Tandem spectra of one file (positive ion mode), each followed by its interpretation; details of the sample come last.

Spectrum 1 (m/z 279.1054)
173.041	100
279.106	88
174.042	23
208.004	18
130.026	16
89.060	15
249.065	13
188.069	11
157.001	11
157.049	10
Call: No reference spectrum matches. No confident formula. Low-mass fragments fit 89.060 C4H9O2+. Often a marker: 89.060 (polyethylene glycol unit); isomers are possible. Elutes at 47 s.

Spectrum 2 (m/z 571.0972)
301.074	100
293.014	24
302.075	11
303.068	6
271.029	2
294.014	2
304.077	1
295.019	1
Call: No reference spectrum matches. Formula candidates: C27H24O12P+, score 0.08. Elutes at 151 s.

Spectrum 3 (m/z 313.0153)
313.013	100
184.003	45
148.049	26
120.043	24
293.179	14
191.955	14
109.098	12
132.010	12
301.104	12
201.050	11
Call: Best ion formula, uncertain: C11H10ClN4O3S+. Elutes at 168 s.
Possible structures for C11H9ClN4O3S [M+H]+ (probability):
- 0.13 4-[(6-chloropyrazin-2-yl)sulfamoyl]benzamide, NC(=O)c1ccc(S(=O)(=O)Nc2cncc(Cl)n2)cc1
- 0.87 none of these
Assigned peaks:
- 313.013 C11H10ClN4O3S+ precursor
- 148.049 C7H6N3O+

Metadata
Acquired on: maXis
Study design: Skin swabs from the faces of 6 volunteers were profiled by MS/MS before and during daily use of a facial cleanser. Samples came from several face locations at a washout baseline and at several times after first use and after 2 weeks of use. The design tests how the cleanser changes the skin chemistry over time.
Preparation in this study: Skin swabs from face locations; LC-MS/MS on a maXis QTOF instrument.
Run details: run type: pooled QC
Project: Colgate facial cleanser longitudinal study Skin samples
Keywords: Facial cleanser, skin, temporal
